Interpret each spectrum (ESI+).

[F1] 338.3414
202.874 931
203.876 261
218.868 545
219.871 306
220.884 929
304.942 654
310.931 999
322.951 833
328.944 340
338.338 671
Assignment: Unassigned. The spectrum may be mixed. Eluted at 1036 s. CE 32.

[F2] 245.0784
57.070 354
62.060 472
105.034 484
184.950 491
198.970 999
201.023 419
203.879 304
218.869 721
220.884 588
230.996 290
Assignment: Small ions: 62.060 C2H8NO+, 57.070 C4H9+. The spectrum may be mixed. Eluted at 1040 s. CE 32.

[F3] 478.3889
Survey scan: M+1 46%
60.081 999 C3H10N+
63.970 92
80.948 226
82.945 127
90.977 132
185.052 91
304.832 105
Assignment: Best ion formula, uncertain: C29H52NO4+. This scan alone may not settle the call. Eluted at 1038 s. CE 32.

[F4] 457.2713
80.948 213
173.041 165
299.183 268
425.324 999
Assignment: Ion formula C26H42KO4+; adduct and structure open. Another ion of the same compound would help confirm this. Eluted at 1036 s. CE 32.

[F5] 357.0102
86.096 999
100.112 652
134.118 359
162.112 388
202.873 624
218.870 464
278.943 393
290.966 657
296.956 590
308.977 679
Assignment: Likely inorganic or metal-containing ion. Eluted at 1039 s. CE 32.

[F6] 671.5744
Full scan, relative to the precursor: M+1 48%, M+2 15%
81.070 18
95.085 27 C7H11+
109.101 29 C8H13+
135.117 26 C10H15+
147.117 40 C11H15+
149.133 20 C11H17+
161.133 39 C12H17+
303.229 476 C18H32NaO2+
369.350 43
671.575 999 C45H76NaO2+ (precursor)
Assignment: Tentatively the lipid CE 18:2 (C45H76O2, [M+Na]+). Eluted at 1039 s. CE 32.

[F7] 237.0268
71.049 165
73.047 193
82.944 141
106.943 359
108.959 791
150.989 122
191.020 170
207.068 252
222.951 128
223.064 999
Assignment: Probably not a sample metabolite as such: iron adduct ion, FeC4H16NO5Na+. The spectrum may be mixed. Eluted at 1036 s. CE 32.

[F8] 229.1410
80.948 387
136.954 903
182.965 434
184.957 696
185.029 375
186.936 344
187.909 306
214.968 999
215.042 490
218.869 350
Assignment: Likely inorganic or metal-containing ion. The spectrum may be mixed. Eluted at 1037 s. CE 32.

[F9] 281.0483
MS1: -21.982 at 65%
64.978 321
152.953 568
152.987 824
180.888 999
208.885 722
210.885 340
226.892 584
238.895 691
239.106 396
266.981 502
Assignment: Likely inorganic or metal-containing ion. Eluted at 1042 s. CE 32.

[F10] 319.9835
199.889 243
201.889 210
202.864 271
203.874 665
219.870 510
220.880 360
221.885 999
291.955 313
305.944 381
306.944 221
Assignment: Likely inorganic or metal-containing ion. Eluted at 1038 s. CE 32.

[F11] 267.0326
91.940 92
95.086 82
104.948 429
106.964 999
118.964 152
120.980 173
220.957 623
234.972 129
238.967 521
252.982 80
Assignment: Likely inorganic or metal-containing ion. The spectrum may be mixed. Eluted at 1037 s. CE 32.

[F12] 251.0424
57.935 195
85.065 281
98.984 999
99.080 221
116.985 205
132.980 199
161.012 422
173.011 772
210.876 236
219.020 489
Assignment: Small ions: 85.065 C5H9O+. The spectrum may be mixed. Eluted at 1041 s. CE 32.

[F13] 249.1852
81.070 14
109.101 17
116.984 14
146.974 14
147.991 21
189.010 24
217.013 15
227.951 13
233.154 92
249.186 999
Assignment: Best ion formula, uncertain: C16H25O2+. This scan alone may not settle the call. The spectrum may be mixed. Eluted at 1038 s. CE 32.

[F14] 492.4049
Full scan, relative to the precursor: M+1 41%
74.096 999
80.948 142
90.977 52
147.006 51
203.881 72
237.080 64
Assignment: Tentative formulas, best first: C30H54NO4+ (score 0.28, explains 42%). Small ions: 74.096 C4H12N+. Eluted at 1038 s. CE 32.

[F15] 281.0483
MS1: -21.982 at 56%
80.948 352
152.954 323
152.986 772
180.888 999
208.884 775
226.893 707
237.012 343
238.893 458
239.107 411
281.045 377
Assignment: Likely inorganic or metal-containing ion. Eluted at 1038 s. CE 32.

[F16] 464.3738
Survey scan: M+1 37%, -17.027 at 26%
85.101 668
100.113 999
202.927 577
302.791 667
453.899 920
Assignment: Ion formula C28H50NO4+; adduct and structure open. Eluted at 1042 s. CE 32.

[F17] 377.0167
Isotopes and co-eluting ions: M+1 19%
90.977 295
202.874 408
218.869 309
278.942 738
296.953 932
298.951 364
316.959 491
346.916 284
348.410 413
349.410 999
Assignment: Likely inorganic or metal-containing ion. Eluted at 1037 s. CE 32.

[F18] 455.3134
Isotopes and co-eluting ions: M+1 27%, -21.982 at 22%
171.006 13
315.157 45 C17H24NaO4+ loss of C10H20
329.169 22
455.313 999 C27H44NaO4+ (precursor)
Assignment: [M+Na]+ of C27H44O4; a weak lead is 1-O-decyl 2-O-(7-methyloctyl) benzene-1,2-dicarboxylate, CCCCCCCCCCOC(=O)c1ccccc1C(=O)OCCCCCCC(C)C or something close to it. Class: Benzene and substituted derivatives. Eluted at 1036 s. CE 32.
Possible structures for C27H44O4 [M+Na]+ (probability): 2-O-decyl 1-O-nonyl benzene-1,2-dicarboxylate, CCCCCCCCCCOC(=O)c1ccccc1C(=O)OCCCCCCCCC: 0.29; CC(C)CCCCCCCOC(=O)c1ccccc1C(=O)OCCCCCCC(C)C: 0.09; 2-O-(8-methylnonyl) 1-O-nonyl benzene-1,2-dicarboxylate, CCCCCCCCCOC(=O)c1ccccc1C(=O)OCCCCCCCC(C)C: 0.08; 1-O-decyl 2-O-(7-methyloctyl) benzene-1,2-dicarboxylate, CCCCCCCCCCOC(=O)c1ccccc1C(=O)OCCCCCCC(C)C: 0.05; other: 0.49

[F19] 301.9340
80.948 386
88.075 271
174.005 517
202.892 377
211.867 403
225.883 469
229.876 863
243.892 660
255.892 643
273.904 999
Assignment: Likely inorganic or metal-containing ion. The spectrum may be mixed. Eluted at 1039 s. CE 32.

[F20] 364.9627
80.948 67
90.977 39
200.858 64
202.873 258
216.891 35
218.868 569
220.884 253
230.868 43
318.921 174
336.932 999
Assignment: Likely inorganic or metal-containing ion. Eluted at 1041 s. CE 32.

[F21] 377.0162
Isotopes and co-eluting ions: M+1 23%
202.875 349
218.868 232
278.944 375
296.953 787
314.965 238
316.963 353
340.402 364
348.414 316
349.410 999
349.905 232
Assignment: Likely inorganic or metal-containing ion. This scan alone may not settle the call. Eluted at 1041 s. CE 32.

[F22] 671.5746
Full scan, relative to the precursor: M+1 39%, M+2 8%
81.071 25 C6H9+
95.085 34 C7H11+
109.102 27 C8H13+
135.117 27 C10H15+
138.055 25
147.117 53 C11H15+
161.132 35 C12H17+
303.229 466 C18H32NaO2+
369.352 49 C27H45+
671.575 999 C45H76NaO2+ (precursor)
Assignment: Tentatively the lipid CE 18:2 (C45H76O2, [M+Na]+). Eluted at 1042 s. CE 32.

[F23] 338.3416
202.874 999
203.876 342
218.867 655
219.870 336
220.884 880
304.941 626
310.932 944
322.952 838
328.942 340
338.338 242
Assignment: Best ion formula, uncertain: C22H44NO+. Much of the strong signal is not assigned to this ion. The spectrum may be mixed. Eluted at 1042 s. CE 32.

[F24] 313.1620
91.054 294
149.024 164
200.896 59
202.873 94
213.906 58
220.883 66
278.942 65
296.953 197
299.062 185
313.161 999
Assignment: Small ions: 91.054 C7H7+. The spectrum may be mixed. Eluted at 1037 s. CE 32.

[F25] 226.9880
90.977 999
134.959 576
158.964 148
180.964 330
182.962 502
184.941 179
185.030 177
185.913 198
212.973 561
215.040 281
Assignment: Likely inorganic or metal-containing ion. The spectrum may be mixed. Eluted at 1038 s. CE 32.

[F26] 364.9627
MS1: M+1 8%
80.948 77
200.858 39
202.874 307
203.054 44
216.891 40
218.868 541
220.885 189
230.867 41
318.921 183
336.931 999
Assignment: Likely inorganic or metal-containing ion. Eluted at 1036 s. CE 32.

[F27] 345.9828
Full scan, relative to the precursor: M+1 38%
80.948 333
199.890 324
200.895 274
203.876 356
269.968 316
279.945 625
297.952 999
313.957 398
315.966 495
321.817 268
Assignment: Likely inorganic or metal-containing ion. Eluted at 1039 s. CE 32.

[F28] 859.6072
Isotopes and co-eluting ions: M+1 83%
184.074 36
441.298 999 C26H42NaO4+
Assignment: Best ion formula, uncertain: C52H84NaO8+. Class: Benzene and substituted derivatives. Eluted at 1041 s. CE 32.

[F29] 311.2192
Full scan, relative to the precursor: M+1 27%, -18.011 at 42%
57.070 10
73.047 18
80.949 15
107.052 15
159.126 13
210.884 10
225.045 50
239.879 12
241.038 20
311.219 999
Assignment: Probably not a sample metabolite as such: magnesium adduct ion, MgC18H32ONa+. Eluted at 1040 s. CE 32.

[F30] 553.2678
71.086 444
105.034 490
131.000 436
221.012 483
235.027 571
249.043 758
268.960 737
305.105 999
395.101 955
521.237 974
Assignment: Small ions: 71.086 C5H11+. The spectrum may be mixed. Eluted at 1038 s. CE 32.

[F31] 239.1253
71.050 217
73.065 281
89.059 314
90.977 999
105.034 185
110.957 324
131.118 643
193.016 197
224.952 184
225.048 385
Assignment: Best ion formula, uncertain: C11H20NaO4+. This spectrum alone may not be enough to confirm it. The spectrum may be mixed. Eluted at 1039 s. CE 32.

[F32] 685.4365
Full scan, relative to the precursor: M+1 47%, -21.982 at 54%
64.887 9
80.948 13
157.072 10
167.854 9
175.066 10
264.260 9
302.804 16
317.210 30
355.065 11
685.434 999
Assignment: Ion formula C42H63NaO4P+; adduct and structure open. Another ion of the same compound would help confirm this. Eluted at 1040 s. CE 32.

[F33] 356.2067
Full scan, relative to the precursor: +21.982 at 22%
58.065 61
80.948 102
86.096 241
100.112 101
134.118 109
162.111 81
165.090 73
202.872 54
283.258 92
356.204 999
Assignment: Small ions: 134.118 C6H16NO2+, 100.112 C6H14N+, 86.096 C5H12N+, 58.065 C3H8N+. Eluted at 1040 s. CE 32.

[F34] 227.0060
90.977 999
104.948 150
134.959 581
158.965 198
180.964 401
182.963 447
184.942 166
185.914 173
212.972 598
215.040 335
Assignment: Likely inorganic or metal-containing ion. The spectrum may be mixed. Eluted at 1038 s. CE 32.

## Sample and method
Organism or sample type: Homo sapiens
Mass spectrometer: Thermo Q Exactive HF-X Orbitrap
Sample: material: seminal plasma; birth outcome: Live birth; clinical group: normal semen quality; chromatography: Reversed phase; Acquity UPLC HSS T3 C18 (100 x 2.1mm, 1.8um); seminal quality: NSQ
Dataset: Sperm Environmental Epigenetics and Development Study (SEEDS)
